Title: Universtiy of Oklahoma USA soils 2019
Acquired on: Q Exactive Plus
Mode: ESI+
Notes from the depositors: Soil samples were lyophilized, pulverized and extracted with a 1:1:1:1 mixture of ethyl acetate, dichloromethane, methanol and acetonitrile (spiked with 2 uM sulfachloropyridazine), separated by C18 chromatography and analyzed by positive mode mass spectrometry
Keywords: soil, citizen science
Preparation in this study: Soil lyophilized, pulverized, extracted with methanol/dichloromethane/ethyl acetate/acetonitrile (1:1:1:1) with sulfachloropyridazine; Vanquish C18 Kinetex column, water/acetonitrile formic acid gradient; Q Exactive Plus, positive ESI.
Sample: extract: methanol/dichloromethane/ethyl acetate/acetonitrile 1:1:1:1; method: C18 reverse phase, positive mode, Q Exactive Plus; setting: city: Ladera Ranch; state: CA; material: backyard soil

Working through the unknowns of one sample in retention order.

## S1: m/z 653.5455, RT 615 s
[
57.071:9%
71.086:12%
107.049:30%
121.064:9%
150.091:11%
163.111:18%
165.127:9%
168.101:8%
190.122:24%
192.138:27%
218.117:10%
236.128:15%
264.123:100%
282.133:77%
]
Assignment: By mass alone: 107.049 C7H7O+, 71.086 C5H11+, 57.071 C4H9+. Candidate ion formulas, none certain: C38H73N2O6+ 0.36.

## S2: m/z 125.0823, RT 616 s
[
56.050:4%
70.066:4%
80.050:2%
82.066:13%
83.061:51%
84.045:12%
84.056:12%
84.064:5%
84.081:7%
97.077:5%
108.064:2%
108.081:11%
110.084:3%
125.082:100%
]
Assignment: By mass alone: 108.081 C7H10N+, 97.077 C5H9N2+, 84.081 C5H10N+, 84.056 C3H6N3+, 84.045 C4H6NO+, 83.061 C4H7N2+, 82.066 C5H8N+, 70.066 C4H8N+, 56.050 C3H6N+. Commonly read as 84.045 (glutamate or glutamine fragment), though other structures fit. Candidate ion formulas, none certain: C5H9N4+ 0.44.

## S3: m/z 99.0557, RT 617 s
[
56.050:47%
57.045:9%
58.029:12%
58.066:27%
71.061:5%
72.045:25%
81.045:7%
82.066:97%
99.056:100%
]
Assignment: C4H7N2O+; most likely C4H6N2O as [M+H]+. No structure assigned.

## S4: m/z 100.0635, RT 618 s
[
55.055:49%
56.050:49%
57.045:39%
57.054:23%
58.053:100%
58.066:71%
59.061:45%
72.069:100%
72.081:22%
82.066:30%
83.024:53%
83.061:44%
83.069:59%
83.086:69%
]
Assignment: Losses from the precursor: CO to 72.069, C2H2O to 58.053. By mass alone: 83.061 C4H7N2+, 59.061 C2H7N2+, 58.066 C3H8N+, 57.045 C2H5N2+, 56.050 C3H6N+, 55.055 C4H7+.

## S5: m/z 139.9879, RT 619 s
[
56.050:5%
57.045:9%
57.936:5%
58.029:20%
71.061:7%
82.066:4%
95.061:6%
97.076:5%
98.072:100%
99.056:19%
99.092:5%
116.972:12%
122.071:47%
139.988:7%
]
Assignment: No confident match or formula.

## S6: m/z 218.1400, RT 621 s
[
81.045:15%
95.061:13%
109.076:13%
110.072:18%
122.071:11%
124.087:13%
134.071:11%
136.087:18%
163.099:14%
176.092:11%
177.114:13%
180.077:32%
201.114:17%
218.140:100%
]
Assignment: Tentative composition C11H16N5+.
Fragment ions: m/z 81.045 C4H5N2+ | m/z 95.061 C5H7N2+ | m/z 109.076 C6H9N2+ | m/z 110.072 C5H8N3+ | m/z 122.071 C6H8N3+ (C5H8N2 lost) | m/z 124.087 C6H10N3+ (C5H6N2 lost) | m/z 134.071 C7H8N3+ (C4H8N2 lost) | m/z 136.087 C7H10N3+ (C4H6N2 lost) | m/z 163.099 C8H11N4+ (C3H5N lost) | m/z 201.114 C11H13N4+ (NH3 lost) | m/z 218.140 precursor

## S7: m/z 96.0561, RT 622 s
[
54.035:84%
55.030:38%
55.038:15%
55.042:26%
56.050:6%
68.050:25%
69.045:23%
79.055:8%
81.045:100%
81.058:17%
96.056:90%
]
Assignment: Tentative composition C4H6N3+.
Fragment ions: m/z 54.035 C3H4N+ (CH2N2 lost) | m/z 55.030 C2H3N2+ (C2H3N lost) | m/z 56.050 C3H6N+ (CN2 lost) | m/z 69.045 C3H5N2+ (HCN lost) | m/z 96.056 precursor
Structure candidates for C4H5N3 [M+H]+, most likely first: 0.14 2-aminopyrimidine, Nc1ncccn1 | 0.86 not listed

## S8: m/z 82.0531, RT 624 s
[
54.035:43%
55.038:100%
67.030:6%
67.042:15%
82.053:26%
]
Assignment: By mass alone: 67.030 C3H3N2+, 54.035 C3H4N+.

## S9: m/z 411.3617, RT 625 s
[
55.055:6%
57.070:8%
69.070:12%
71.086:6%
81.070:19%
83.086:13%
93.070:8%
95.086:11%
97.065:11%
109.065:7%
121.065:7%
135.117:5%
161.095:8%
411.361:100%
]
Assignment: The ion is C29H47O+. A better scan would help confirm this.
Fragment ions: m/z 55.055 C4H7+ | m/z 57.070 C4H9+ | m/z 69.070 C5H9+ | m/z 71.086 C5H11+ | m/z 81.070 C6H9+ | m/z 83.086 C6H11+ | m/z 93.070 C7H9+ | m/z 95.086 C7H11+ | m/z 97.065 C6H9O+ | m/z 109.065 C7H9O+ | m/z 121.065 C8H9O+ | m/z 135.117 C10H15+ | m/z 411.361 precursor
Structure candidates for C29H46O [M+H]+, most likely first: 0.12 CCC(CCC(C)C1CCC2C3CC=C4CC(=O)C=CC4(C)C3CCC12C)C(C)C | 0.09 Stigmasta-3,5-dien-7-one, CCC(CCC(C)C1CCC2C3C(=O)C=C4C=CCCC4(C)C3CCC12C)C(C)C | 0.79 not listed

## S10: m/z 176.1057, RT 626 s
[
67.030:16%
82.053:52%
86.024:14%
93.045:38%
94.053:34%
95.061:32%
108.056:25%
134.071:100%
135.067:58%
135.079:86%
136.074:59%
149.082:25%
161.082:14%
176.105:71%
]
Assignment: By mass alone: 134.071 C7H8N3+.

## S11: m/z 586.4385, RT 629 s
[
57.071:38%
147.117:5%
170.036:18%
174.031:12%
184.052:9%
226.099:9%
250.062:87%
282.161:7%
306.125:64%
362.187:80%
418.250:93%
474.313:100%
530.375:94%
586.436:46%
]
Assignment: C36H61NO3P+; most likely C36H60NO3P as [M+H]+. No structure assigned.
Fragment ions: m/z 57.071 C4H9+ | m/z 147.117 C11H15+ | m/z 174.031 C6H9NO3P+ | m/z 250.062 C12H13NO3P+ | m/z 306.125 C16H21NO3P+ | m/z 362.187 C20H29NO3P+ | m/z 418.250 C24H37NO3P+ | m/z 474.313 C28H45NO3P+ | m/z 530.375 C32H53NO3P+ (C4H8 lost) | m/z 586.436 precursor
Structure candidates for C36H60NO3P [M+H]+, most likely first: 0.11 CCCCN(CCCC)P(=O)(Oc1ccc(C(C)(C)C)cc1C(C)(C)C)Oc1ccc(C(C)(C)C)cc1C(C)(C)C (in silico) | 0.03 CC(C)(C)c1cc(C(C)(C)C)c(OP(N)(=O)Oc2c(C(C)(C)C)cc(C(C)(C)C)cc2C(C)(C)C)c(C(C)(C)C)c1 (in silico) | 0.86 not listed

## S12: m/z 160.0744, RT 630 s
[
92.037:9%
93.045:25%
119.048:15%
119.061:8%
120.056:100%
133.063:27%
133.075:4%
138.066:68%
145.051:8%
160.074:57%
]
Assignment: Losses from the precursor: HCN to 133.063. By mass alone: 120.056 C6H6N3+, 119.061 C7H7N2+, 93.045 C5H5N2+.

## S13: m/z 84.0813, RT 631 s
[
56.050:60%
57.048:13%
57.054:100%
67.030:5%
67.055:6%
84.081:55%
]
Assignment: C5H10N+; most likely C5H9N as [M+H]+. No structure assigned.

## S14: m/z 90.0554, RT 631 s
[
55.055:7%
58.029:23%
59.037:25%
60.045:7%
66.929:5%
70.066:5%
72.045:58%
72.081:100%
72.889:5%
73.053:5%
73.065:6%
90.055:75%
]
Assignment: Tentative composition C3H8NO2+.
Fragment ions: m/z 58.029 C2H4NO+ (CH4O lost) | m/z 60.045 C2H6NO+ (CH2O lost) | m/z 72.045 C3H6NO+ (H2O lost) | m/z 90.055 precursor
Structure candidates for C3H7NO2 [M+H]+, most likely first: 0.12 Lactamide, CC(O)C(N)=O | 0.88 not listed

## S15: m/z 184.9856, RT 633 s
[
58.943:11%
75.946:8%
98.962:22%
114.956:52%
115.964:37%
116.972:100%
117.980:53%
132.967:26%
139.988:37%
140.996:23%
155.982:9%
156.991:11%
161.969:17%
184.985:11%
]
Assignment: Reads as inorganic or metal-containing ion.
